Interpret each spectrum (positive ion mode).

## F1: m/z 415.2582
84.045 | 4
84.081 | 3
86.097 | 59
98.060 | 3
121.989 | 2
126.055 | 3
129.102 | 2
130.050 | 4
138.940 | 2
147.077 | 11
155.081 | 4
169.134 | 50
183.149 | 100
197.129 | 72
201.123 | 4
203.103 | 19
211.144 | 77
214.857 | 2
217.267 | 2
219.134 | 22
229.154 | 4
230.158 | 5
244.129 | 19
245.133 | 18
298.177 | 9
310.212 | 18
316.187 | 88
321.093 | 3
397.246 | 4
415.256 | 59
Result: Ion C19H35N4O6+, likely [M+H]+ of C19H34N4O6; structure open. This scan alone may not settle the call. Estimated probability 0.75. Retention 1.4 min.

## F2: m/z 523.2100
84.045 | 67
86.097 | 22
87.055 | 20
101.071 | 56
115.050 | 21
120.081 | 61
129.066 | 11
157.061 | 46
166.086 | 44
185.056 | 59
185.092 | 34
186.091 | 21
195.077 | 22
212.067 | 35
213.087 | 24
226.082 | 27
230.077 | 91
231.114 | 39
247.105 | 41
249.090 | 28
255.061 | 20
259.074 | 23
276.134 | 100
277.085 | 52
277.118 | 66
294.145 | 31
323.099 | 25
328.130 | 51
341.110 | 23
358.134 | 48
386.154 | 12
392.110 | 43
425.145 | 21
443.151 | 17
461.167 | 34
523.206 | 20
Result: By mass alone: 157.061 C6H9N2O3+, 120.081 C8H10N+, 101.071 C4H9N2O+, 86.097 C5H12N+, 84.045 C4H6NO+. Formula: undetermined. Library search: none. Retention 1.4 min.

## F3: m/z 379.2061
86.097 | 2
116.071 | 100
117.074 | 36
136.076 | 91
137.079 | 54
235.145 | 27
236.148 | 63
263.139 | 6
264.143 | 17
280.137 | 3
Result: Tentatively Tyr-Val-Pro, CC(C)C(NC(=O)C(N)Cc1ccc(O)cc1)C(=O)N1CCCC1C(=O)O or a related isomer (C19H27N3O5, [M+H]+). Likely class: Carboxylic acids and derivatives. The selected precursor is its M+1 isotope peak. Estimated probability 0.52. Retention 1.4 min.

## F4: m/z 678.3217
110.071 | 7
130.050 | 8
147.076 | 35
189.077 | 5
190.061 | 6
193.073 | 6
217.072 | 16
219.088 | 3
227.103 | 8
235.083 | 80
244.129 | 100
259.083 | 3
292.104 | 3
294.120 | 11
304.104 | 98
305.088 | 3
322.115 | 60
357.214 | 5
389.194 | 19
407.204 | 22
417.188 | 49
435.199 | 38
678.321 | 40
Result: Main product ions: 244.129 C10H18N3O4+, 235.083 C10H11N4O3+, 227.103 C10H15N2O4+, 217.072 C10H9N4O2+, 147.076 C5H11N2O3+, 130.050 C5H8NO3+. Best ion formula, uncertain: C29H44N9O10+. Likely class: Polypeptides. Estimated probability 0.85. Retention 1.5 min.

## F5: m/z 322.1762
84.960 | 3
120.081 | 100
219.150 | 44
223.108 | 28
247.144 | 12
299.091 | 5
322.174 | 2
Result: Mass differences fit C2H5NO2 to 247.144. Main product ions: 219.150 C13H19N2O+, 120.081 C8H10N+. Likely Val-Phe-Gly, CC(C)C(N)C(=O)NC(Cc1ccccc1)C(=O)NCC(=O)O or a close isomer (C16H23N3O4, [M+H]+). Likely class: Polypeptides. Estimated probability 0.78. Retention 1.5 min.
Ranked candidates for C16H23N3O4 [M+H]+: Val-Phe-Gly, CC(C)C(N)C(=O)NC(Cc1ccccc1)C(=O)NCC(=O)O (78%); not listed (22%)

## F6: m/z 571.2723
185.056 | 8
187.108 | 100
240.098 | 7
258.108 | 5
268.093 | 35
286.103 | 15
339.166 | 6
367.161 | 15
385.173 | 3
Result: Fragment formulas: 268.093 C11H14N3O5+, 187.108 C8H15N2O3+. Ion C24H39N6O10+, likely [M+H]+ of C24H38N6O10; structure open. Estimated probability 0.83. Retention 1.5 min.

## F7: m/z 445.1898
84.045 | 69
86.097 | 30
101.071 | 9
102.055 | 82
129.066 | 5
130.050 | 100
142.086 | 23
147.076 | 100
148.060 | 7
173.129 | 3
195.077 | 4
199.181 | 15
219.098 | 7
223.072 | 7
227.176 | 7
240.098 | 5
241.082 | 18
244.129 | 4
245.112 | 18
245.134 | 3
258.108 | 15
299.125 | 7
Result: By mass alone: 147.076 C5H11N2O3+, 130.050 C5H8NO3+, 102.055 C4H8NO2+, 86.097 C5H12N+, 84.045 C4H6NO+. Formula: undetermined. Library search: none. Retention 1.5 min.

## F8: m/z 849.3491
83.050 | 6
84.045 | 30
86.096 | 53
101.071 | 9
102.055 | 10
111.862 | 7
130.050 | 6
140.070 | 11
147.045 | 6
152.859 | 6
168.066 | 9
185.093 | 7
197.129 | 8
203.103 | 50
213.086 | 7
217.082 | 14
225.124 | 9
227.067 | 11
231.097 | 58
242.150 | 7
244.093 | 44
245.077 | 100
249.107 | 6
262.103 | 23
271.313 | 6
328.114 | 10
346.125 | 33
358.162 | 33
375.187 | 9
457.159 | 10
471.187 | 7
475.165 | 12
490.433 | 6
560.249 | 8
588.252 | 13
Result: Fragments: 231.097 C9H15N2O5+, 203.103 C8H15N2O4+, 86.096 C5H12N+. Ion C33H53N8O18+, likely [M+H]+ of C33H52N8O18; structure open. Estimated probability 0.85. Retention 1.5 min.

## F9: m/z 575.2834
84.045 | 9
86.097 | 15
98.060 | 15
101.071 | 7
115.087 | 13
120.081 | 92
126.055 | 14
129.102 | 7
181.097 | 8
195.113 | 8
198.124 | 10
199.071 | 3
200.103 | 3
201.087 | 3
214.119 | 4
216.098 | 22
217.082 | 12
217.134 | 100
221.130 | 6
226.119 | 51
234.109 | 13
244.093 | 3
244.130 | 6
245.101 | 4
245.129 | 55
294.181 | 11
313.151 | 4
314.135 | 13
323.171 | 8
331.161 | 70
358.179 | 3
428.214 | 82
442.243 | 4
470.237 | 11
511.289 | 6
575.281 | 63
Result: Likely NC(=O)CCC(NC(=O)C1CCCN1C(=O)C1CCCN1C(=O)C(N)Cc1ccccc1)C(=O)NC(CO)C(=O)O or a close isomer (C27H38N6O8, [M+H]+). Likely class: Polypeptides. Estimated probability 0.72. Retention 1.5 min.
Ranked candidates for C27H38N6O8 [M+H]+: NC(=O)CCC(NC(=O)C1CCCN1C(=O)C1CCCN1C(=O)C(N)Cc1ccccc1)C(=O)NC(CO)C(=O)O (72%); not listed (28%)

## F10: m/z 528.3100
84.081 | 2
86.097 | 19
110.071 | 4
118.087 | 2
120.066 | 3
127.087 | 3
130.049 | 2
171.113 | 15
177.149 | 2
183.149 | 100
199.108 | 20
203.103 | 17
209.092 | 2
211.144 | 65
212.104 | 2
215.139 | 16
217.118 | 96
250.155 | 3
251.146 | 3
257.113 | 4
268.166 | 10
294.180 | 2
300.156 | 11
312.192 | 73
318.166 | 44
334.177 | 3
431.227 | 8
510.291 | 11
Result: By mass alone: 171.113 C8H15N2O2+, 86.097 C5H12N+. Formula: undetermined. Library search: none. Retention 1.5 min.

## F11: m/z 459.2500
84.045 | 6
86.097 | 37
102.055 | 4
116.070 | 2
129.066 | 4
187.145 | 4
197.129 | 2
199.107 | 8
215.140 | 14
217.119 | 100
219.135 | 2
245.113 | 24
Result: Formula candidates: C25H35N2O6+ (91% of fragment height). Top candidate: [M+H]+ of C25H34N2O6. If C25H35N2O6+: fragments: 245.113 C10H17N2O5+, 217.119 C9H17N2O4+, 86.097 C5H12N+. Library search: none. Retention 1.5 min.

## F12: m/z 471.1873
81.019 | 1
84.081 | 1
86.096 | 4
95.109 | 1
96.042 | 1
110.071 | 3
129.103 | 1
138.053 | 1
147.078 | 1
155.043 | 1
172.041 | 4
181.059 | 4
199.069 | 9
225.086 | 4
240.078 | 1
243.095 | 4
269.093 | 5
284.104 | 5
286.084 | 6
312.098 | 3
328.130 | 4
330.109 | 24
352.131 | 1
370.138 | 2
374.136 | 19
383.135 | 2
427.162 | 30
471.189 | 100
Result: Main product ions: 427.162 C16H28N4NaO6S+, 330.109 C11H21N3NaO5S+. Likely CSCCC(NC(=O)C(NC(=O)C(N)C(C)O)C(C)O)C(=O)N1CCCC1C(=O)O or a close isomer (C18H32N4O7S, [M+Na]+). Likely class: Carboxylic acids and derivatives. Estimated probability 0.74. Retention 1.5 min.
Ranked candidates for C18H32N4O7S [M+Na]+: CSCCC(NC(=O)C(NC(=O)C(N)C(C)O)C(C)O)C(=O)N1CCCC1C(=O)O (74%); not listed (26%)

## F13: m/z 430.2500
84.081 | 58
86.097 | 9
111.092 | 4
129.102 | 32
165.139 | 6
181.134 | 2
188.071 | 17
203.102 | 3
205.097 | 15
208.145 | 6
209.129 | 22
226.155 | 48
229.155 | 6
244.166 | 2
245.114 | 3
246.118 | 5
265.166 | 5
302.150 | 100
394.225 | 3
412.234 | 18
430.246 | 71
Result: By mass alone: 165.139 C10H17N2+, 129.102 C6H13N2O+, 86.097 C5H12N+, 84.081 C5H10N+. Formula: undetermined. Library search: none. Retention 1.5 min.

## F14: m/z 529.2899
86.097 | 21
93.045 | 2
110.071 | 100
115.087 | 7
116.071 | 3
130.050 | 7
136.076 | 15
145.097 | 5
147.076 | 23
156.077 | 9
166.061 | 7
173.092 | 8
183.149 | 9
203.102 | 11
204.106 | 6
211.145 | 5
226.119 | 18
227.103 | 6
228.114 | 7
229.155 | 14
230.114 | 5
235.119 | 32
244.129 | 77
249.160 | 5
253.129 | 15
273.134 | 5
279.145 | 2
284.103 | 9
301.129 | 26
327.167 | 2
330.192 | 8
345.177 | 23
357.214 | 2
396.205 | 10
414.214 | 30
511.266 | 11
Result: By mass alone: 173.092 C7H13N2O3+, 147.076 C5H11N2O3+, 136.076 C8H10NO+, 110.071 C5H8N3+, 86.097 C5H12N+. Formula: undetermined. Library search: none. Retention 1.6 min.

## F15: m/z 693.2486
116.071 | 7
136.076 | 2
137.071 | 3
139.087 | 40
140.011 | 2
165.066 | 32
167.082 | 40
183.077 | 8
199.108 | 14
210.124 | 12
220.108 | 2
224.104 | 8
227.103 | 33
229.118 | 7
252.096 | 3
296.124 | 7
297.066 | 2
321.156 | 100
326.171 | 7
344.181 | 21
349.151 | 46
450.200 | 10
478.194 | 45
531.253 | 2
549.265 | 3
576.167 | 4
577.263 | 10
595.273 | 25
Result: Mass differences fit H3PO4 to 595.273. Best ion formula, uncertain: C26H42N6O14P+. Estimated probability 0.55. Retention 1.6 min.
Ranked candidates for C26H41N6O14P [M+H]+: CC(NC(=O)C1CCC(=O)N1)C(=O)NC(COP(=O)(O)O)C(=O)N1CCCC1C(=O)NC(CCC(=O)O)C(=O)NC(C(=O)O)C(C)C (in silico) (13%); not listed (87%)

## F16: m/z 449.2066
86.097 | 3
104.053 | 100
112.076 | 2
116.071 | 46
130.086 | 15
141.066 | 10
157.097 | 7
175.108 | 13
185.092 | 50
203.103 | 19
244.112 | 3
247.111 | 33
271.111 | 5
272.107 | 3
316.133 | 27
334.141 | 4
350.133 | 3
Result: Assigned ions: 316.133 C13H22N3O4S+, 247.111 C10H19N2O3S+, 203.103 C8H15N2O4+, 185.092 C8H13N2O3+, 116.071 C5H10NO2+, 104.053 C4H10NS+. Tentatively CSCCC(NC(=O)C(NC(=O)C(N)C(C)O)C(C)O)C(=O)N1CCCC1C(=O)O or a related isomer (C18H32N4O7S, [M+H]+). Likely class: Carboxylic acids and derivatives. Estimated probability 0.55. Retention 1.6 min.
Ranked candidates for C18H32N4O7S [M+H]+: CSCCC(NC(=O)C(NC(=O)C(N)C(C)O)C(C)O)C(=O)N1CCCC1C(=O)O (55%); not listed (45%)

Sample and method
Listed for the study as a whole: Pseudomonas, Bacillus
MS platform: Q Exactive
Medium: LB agar
Time: 24 h
Project: Pseud Bac timecourse 2
